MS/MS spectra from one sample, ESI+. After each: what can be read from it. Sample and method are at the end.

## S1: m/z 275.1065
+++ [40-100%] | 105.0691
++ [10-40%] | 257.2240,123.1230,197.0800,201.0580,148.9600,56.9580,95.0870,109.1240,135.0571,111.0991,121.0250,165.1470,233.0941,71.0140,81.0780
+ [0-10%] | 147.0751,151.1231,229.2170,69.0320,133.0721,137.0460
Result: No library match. No formula scored well. Retention 20.9 min.

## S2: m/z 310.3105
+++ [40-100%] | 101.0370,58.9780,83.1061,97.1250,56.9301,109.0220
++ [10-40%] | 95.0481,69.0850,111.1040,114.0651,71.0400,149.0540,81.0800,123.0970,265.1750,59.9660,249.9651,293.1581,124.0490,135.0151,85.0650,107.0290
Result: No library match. No formula scored well. Retention 20.9 min.

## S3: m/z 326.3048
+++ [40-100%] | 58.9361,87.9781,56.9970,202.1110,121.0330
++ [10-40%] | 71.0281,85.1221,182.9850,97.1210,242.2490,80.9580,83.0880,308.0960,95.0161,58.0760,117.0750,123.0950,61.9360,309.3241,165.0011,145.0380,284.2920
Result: Best ion formula, uncertain: C20H40NO2+. Retention 20.9 min.

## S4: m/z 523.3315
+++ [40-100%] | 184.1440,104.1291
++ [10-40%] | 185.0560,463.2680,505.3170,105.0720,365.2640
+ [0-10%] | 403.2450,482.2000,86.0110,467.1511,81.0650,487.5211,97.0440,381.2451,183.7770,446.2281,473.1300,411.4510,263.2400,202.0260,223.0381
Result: The ion is C31H49NaO3P+. This ion alone may not settle the call. Retention 20.9 min.

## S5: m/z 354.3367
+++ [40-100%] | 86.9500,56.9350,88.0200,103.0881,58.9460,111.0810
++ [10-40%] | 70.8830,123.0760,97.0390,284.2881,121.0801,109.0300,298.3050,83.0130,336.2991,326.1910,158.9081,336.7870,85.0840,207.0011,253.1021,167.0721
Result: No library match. No formula scored well. Retention 20.9 min.

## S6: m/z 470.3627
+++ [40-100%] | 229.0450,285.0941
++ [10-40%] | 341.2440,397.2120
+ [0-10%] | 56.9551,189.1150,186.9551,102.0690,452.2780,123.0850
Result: The ion is C30H48NO3+. This scan alone may not settle the call. Some main peaks are unassigned, so the spectrum may be mixed. Retention 21.0 min.

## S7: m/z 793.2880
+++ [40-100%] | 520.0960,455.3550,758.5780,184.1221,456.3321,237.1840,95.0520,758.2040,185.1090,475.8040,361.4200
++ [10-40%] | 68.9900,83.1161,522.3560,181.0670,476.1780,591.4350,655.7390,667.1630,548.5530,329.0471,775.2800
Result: Best ion formula, uncertain: C33H49N2O20+. This ion alone may not settle the call. Retention 20.9 min.

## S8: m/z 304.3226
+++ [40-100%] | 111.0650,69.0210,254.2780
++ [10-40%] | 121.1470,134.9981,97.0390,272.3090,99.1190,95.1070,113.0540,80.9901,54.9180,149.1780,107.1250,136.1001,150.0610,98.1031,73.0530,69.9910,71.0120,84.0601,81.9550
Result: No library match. No formula scored well. Retention 20.9 min.

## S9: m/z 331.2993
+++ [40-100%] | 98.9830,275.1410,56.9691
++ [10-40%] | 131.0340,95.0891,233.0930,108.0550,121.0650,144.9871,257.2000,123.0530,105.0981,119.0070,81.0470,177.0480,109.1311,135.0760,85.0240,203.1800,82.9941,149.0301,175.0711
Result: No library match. No formula scored well. Retention 21.0 min.

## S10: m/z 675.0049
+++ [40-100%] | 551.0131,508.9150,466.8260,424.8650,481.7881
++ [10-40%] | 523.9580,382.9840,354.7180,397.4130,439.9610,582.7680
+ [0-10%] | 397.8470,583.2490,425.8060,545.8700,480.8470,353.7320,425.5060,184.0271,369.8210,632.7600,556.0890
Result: Likely inorganic or metal-containing ion. Confidence 0.65. Retention 20.9 min.

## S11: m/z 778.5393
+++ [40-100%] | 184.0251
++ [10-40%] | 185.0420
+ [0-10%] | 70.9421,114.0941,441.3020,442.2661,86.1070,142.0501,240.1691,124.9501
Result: Best ion formula, uncertain: C44H77NO8P+. This scan alone may not settle the call. Retention 20.9 min.

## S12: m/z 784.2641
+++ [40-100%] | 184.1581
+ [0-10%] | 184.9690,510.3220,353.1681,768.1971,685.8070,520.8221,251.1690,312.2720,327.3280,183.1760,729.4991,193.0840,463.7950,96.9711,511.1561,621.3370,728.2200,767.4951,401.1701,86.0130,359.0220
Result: Best ion formula, uncertain: C33H47NNaO19+. This ion alone may not settle the call. Some main peaks are unassigned, so the spectrum may be mixed. Retention 20.9 min.

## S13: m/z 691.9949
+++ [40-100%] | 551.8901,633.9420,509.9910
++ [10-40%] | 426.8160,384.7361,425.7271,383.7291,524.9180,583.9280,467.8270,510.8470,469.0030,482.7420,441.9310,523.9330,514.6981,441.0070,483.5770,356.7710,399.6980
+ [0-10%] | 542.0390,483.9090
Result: Likely inorganic or metal-containing ion. Confidence 0.65. Retention 21.0 min.

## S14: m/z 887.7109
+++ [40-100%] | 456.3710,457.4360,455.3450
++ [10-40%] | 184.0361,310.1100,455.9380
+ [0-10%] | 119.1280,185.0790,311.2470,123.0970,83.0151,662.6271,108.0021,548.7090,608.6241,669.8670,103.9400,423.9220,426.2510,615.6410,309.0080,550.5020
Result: Best ion formula, uncertain: C56H96NaO6+. This ion alone may not settle the call. Confidence 0.83. Retention 20.9 min.

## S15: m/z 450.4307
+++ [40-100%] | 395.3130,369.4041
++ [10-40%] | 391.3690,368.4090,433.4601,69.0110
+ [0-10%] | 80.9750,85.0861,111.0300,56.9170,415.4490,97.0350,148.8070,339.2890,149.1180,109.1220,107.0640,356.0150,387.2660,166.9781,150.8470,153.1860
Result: The ion is C29H56NO2+. This scan alone may not settle the call. Some main peaks are unassigned, so the spectrum may be mixed. Retention 20.9 min.

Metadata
Source: Homo sapiens
MS platform: Orbitrap Eclipse
Sample: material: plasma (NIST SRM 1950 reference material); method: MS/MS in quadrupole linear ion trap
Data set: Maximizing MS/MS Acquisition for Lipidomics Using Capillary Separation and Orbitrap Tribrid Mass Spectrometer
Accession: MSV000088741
